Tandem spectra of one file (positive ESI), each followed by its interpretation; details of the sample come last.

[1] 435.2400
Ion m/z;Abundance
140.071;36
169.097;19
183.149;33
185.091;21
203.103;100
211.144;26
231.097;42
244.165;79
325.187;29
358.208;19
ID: Reads as magnesium adduct ion (MgC15H38N3O8Na+). Eluted at 2.2 min.

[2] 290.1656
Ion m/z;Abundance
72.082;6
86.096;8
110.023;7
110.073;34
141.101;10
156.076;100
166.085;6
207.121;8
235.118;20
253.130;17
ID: Low-mass fragments fit 156.076 C6H10N3O2+, 86.096 C5H12N+. Eluted at 1.8 min.

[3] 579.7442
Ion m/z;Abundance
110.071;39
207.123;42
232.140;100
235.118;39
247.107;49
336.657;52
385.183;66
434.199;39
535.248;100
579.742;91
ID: Low-mass fragments fit 110.071 C5H8N3+. Often a marker: 110.071 (histidine immonium); isomers are possible. Eluted at 1.8 min.

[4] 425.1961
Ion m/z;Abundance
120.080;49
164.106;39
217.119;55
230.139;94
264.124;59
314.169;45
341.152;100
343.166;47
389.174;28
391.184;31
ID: Losses from the precursor: 2 H2O to 389.174. Eluted at 1.7 min.

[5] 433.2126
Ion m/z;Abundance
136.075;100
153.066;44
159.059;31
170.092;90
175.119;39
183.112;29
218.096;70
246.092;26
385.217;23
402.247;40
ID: Low-mass fragments fit 170.092 C7H12N3O2+, 153.066 C7H9N2O2+. Eluted at 1.2 min.

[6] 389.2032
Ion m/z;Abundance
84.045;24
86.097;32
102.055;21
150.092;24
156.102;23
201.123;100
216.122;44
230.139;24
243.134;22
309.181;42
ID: Ion formula probably C16H29N4O7+. Eluted at 1.0 min.
Possible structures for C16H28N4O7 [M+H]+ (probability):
  Gln-Glu-Ile, CCC(C)C(NC(=O)C(CCC(=O)O)NC(=O)C(N)CCC(N)=O)C(=O)O 0.15
  Glu-Gln-Leu, CC(C)CC(NC(=O)C(CCC(N)=O)NC(=O)C(N)CCC(=O)O)C(=O)O 0.11
  Gln-Glu-Leu, CC(C)CC(NC(=O)C(CCC(=O)O)NC(=O)C(N)CCC(N)=O)C(=O)O 0.05
  not listed 0.69
Peaks:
  243.134 C11H19N2O4+
  230.139 C11H20NO4+
  216.122 C10H18NO4+
  201.123 C9H17N2O3+
  156.102 C8H14NO2+
  102.055 C4H8NO2+
  86.097 C5H12N+
  84.045 C4H6NO+

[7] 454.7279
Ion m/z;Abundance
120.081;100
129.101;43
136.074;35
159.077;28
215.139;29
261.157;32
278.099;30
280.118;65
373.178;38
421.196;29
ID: No confident match or formula. Eluted at 1.7 min.

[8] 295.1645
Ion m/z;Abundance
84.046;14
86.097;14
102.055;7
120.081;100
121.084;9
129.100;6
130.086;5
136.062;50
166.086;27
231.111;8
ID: [M+H]+ of C15H22N2O4; probably H-Leu-Tyr-OH, CC(C)CC(N)C(=O)NC(Cc1ccc(O)cc1)C(=O)O or a near isomer. Class: Carboxylic acids and derivatives. A better scan would help confirm this. Eluted at 1.1 min.
Possible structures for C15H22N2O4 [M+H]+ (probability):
  H-Leu-Tyr-OH, CC(C)CC(N)C(=O)NC(Cc1ccc(O)cc1)C(=O)O 0.46
  Ile-Tyr, CCC(C)C(N)C(=O)NC(Cc1ccc(O)cc1)C(=O)O 0.07
  not listed 0.47
Peaks:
  166.086 C9H12NO2+
  136.062 C7H8N2O+•
  130.086 C6H12NO2+
  102.055 C4H8NO2+

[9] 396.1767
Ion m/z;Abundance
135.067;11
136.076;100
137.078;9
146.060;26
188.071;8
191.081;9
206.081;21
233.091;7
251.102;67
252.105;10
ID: Tentatively Asp-Tyr-Val, CC(C)C(NC(=O)C(Cc1ccc(O)cc1)NC(=O)C(N)CC(=O)O)C(=O)O or a related isomer (C18H25N3O7, [M+H]+). Eluted at 1.8 min.
Possible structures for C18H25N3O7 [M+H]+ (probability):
  Asp-Tyr-Val, CC(C)C(NC(=O)C(Cc1ccc(O)cc1)NC(=O)C(N)CC(=O)O)C(=O)O 0.68
  not listed 0.32
Peaks:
  251.102 C12H15N2O4+
  233.091 C12H13N2O3+
  206.081 C11H12NO3+
  191.081 C10H11N2O2+
  188.071 C11H10NO2+
  146.060 C9H8NO+
  136.076 C8H10NO+
  135.067 C8H9NO+•

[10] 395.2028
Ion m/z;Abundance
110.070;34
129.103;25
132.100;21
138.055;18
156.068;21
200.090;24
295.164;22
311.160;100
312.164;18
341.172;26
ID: Ion C16H31N2O9+, likely [M+H]+ of C16H30N2O9; structure open. Class: Carboxylic acids and derivatives. Eluted at 0.7 min.
Peaks:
  341.172 C16H25N2O6+ loss of 3 H2O
  311.160 C15H23N2O5+ loss of CH8O4
  295.164 C15H23N2O4+
  156.068 C10H8N2+•
  138.055 C7H8NO2+

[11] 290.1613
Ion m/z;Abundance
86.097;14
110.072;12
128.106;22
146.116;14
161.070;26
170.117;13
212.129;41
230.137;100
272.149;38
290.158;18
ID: Low-mass fragments fit 86.097 C5H12N+. Eluted at 0.9 min.

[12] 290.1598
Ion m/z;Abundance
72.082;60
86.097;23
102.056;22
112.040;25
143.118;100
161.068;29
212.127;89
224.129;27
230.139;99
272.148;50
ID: Ion formula probably C13H24NO6+. Another ion of the same compound would help confirm this. Eluted at 1.0 min.
Peaks:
  272.148 C13H22NO5+ loss of H2O
  230.139 C11H20NO4+ loss of C2H4O2
  224.129 C12H18NO3+ loss of CH6O3
  212.127 C11H18NO3+ loss of C2H6O3
  112.040 C5H6NO2+
  86.097 C5H12N+

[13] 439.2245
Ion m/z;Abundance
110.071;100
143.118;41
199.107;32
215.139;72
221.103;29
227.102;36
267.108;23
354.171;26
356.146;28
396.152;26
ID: Low-mass fragments fit 143.118 C7H15N2O+, 110.071 C5H8N3+. Often a marker: 110.071 (histidine immonium); isomers are possible. Eluted at 2.2 min.

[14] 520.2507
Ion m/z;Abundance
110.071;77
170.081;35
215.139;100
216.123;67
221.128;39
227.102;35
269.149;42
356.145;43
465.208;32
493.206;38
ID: Low-mass fragments fit 110.071 C5H8N3+. Often a marker: 110.071 (histidine immonium); isomers are possible. Eluted at 2.3 min.

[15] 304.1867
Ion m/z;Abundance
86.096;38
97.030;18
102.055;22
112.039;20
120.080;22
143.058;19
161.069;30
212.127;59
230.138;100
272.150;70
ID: Ion C13H26N3O5+, likely [M+H]+ of C13H25N3O5; structure open. A better scan would help confirm this. Eluted at 1.1 min.
Possible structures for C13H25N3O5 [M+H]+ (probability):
  Ala-Thr-Leu, CC(C)CC(NC(=O)C(NC(=O)C(C)N)C(C)O)C(=O)O 0.15
  Ala-Thr-Ile, CCC(C)C(NC(=O)C(NC(=O)C(C)N)C(C)O)C(=O)O 0.06
  not listed 0.79
Peaks:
  230.138 C11H20NO4+ loss of C2H6N2O
  212.127 C11H18NO3+ loss of C2H8N2O2
  112.039 C5H6NO2+
  102.055 C4H8NO2+
  86.096 C5H12N+

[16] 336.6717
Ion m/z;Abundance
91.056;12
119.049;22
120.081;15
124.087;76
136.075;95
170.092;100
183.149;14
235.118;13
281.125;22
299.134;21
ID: Low-mass fragments fit 136.075 C8H10NO+, 124.087 C6H10N3+. Often a marker: 136.075 (tyrosine immonium); isomers are possible. Eluted at 2.2 min.

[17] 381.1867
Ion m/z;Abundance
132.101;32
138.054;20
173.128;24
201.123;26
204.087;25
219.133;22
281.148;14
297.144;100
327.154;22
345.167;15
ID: Ion C15H29N2O9+, likely [M+H]+ of C15H28N2O9; structure open. Eluted at 0.6 min.
Peaks:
  327.154 C15H23N2O6+ loss of 3 H2O
  297.144 C14H21N2O5+ loss of CH8O4
  219.133 C9H19N2O4+
  204.087 C8H14NO5+
  201.123 C9H17N2O3+
  173.128 C8H17N2O2+
  138.054 C7H8NO2+
  132.101 C6H14NO2+

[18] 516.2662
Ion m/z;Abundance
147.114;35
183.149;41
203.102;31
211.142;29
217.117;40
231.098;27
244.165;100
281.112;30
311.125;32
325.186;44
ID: Not annotated. Eluted at 2.3 min.

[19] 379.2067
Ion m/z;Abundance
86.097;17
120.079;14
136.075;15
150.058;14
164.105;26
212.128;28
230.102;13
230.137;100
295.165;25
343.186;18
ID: Losses from the precursor: 2 H2O to 343.186. Low-mass fragments fit 86.097 C5H12N+. Often a marker: 86.097 (leucine or isoleucine immonium); isomers are possible. Eluted at 1.4 min.

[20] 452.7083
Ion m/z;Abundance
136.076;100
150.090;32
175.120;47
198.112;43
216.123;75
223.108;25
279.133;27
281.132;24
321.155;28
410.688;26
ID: Low-mass fragments fit 136.076 C8H10NO+. Often a marker: 136.076 (tyrosine immonium); isomers are possible. Eluted at 1.1 min.

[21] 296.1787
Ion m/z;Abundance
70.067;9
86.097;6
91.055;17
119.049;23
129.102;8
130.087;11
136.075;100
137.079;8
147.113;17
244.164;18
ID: Low-mass fragments fit 91.055 C7H7+. Often a marker: 91.055 (benzyl or tropylium); isomers are possible. Formula candidates: C15H26N3OS+ 0.09. Eluted at 1.2 min.

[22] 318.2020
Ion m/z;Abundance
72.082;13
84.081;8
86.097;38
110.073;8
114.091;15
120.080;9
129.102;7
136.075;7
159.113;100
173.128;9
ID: Tentatively Ser-Val-Leu, CC(C)CC(NC(=O)C(NC(=O)C(N)CO)C(C)C)C(=O)O or a related isomer (C14H27N3O5, [M+H]+). Class: Carboxylic acids and derivatives. Eluted at 2.4 min.
Possible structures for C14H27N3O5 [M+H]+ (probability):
  Ser-Val-Ile, CCC(C)C(NC(=O)C(NC(=O)C(N)CO)C(C)C)C(=O)O 0.20
  Ser-Val-Leu, CC(C)CC(NC(=O)C(NC(=O)C(N)CO)C(C)C)C(=O)O 0.15
  Ser-Leu-Val, CC(C)CC(NC(=O)C(N)CO)C(=O)NC(C(=O)O)C(C)C 0.07
  not listed 0.58
Peaks:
  173.128 C8H17N2O2+
  159.113 C7H15N2O2+
  136.075 C8H10NO+
  114.091 C6H12NO+
  86.097 C5H12N+
  84.081 C5H10N+

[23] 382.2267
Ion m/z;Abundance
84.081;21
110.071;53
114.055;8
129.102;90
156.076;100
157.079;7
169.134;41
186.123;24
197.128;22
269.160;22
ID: Low-mass fragments fit 169.134 C9H17N2O+, 156.076 C6H10N3O2+, 114.055 C5H8NO2+, 110.071 C5H8N3+, 84.081 C5H10N+. Often a marker: 110.071 (histidine immonium), 84.081 (lysine or pipecolate immonium); isomers are possible. Eluted at 2.4 min.

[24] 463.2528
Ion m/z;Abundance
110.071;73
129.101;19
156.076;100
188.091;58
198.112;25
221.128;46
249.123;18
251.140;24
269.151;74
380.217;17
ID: Low-mass fragments fit 156.076 C6H10N3O2+, 110.071 C5H8N3+. Often a marker: 110.071 (histidine immonium); isomers are possible. Eluted at 2.4 min.

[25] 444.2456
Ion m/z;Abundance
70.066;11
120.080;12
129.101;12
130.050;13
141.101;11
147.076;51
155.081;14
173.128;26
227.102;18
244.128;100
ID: Ion C19H34N5O7+, likely [M+H]+ of C19H33N5O7; structure open. A better scan would help confirm this. Eluted at 1.0 min.
Possible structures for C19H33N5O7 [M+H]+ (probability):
  CCC(C)C(NC(=O)C(N)CO)C(=O)N1CCCC1C(=O)NC(CCC(N)=O)C(=O)O (in silico) 0.11
  CC(C)CC(NC(=O)C(N)CO)C(=O)N1CCCC1C(=O)NC(CCC(N)=O)C(=O)O (in silico) 0.06
  not listed 0.83
Peaks:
  244.128 C10H18N3O4+
  227.102 C10H15N2O4+
  173.128 C8H17N2O2+
  155.081 C7H11N2O2+
  147.076 C5H11N2O3+
  141.101 C7H13N2O+
  130.050 C5H8NO3+

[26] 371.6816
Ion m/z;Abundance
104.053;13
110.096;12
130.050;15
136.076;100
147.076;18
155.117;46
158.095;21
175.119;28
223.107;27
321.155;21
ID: Low-mass fragments fit 147.076 C5H11N2O3+, 136.076 C8H10NO+, 130.050 C5H8NO3+, 110.096 C7H12N+. Often a marker: 136.076 (tyrosine immonium); isomers are possible. Eluted at 1.0 min.

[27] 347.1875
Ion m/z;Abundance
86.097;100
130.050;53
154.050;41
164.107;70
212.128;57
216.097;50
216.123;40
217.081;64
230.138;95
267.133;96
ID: Ion formula probably C18H24FN4O2+. Eluted at 0.5 min.

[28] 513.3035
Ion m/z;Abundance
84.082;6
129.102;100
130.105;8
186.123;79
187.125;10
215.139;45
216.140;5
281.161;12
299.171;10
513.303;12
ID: Ion C23H41N6O7+, likely [M+H]+ of C23H40N6O7; structure open. Eluted at 1.0 min.
Possible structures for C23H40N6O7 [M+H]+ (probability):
  CC(=O)NC(C)C(=O)NCC(=O)NC(CCCCN)C(=O)N1CCCC1C(=O)NC(C(=O)O)C(C)C (in silico) 0.13
  not listed 0.87
Peaks:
  513.303 C23H41N6O7+ (precursor)
  299.171 C13H23N4O4+
  281.161 C13H21N4O3+
  215.139 C10H19N2O3+
  186.123 C8H16N3O2+
  84.082 C5H10N+

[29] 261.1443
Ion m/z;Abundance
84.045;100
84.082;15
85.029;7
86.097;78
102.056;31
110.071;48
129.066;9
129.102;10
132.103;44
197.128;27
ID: Ion C11H21N2O5+, likely [M+H]+ of C11H20N2O5; structure open. A better scan would help confirm this. Eluted at 0.7 min.
Peaks:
  197.128 C10H17N2O2+ loss of CH2O2 + H2O
  129.066 C5H9N2O2+
  86.097 C5H12N+
  84.045 C4H6NO+

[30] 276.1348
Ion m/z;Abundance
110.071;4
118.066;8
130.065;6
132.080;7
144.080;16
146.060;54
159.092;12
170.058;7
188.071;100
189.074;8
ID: [M+H]+ of C14H17N3O3; probably Alanyl-tryptophan, CC(N)C(=O)NC(Cc1c[nH]c2ccccc12)C(=O)O or a near isomer. Class: Carboxylic acids and derivatives. Eluted at 1.7 min.
Possible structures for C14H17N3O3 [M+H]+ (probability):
  Alanyl-tryptophan, CC(N)C(=O)NC(Cc1c[nH]c2ccccc12)C(=O)O 0.71
  not listed 0.29
Peaks:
  188.071 C11H10NO2+ loss of C3H8N2O
  159.092 C10H11N2+
  146.060 C9H8NO+
  144.080 C10H10N+
  132.080 C9H10N+
  130.065 C9H8N+
  118.066 C8H8N+
  110.071 C5H8N3+

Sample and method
Sample origin: Mus musculus
Acquired on: impact
Study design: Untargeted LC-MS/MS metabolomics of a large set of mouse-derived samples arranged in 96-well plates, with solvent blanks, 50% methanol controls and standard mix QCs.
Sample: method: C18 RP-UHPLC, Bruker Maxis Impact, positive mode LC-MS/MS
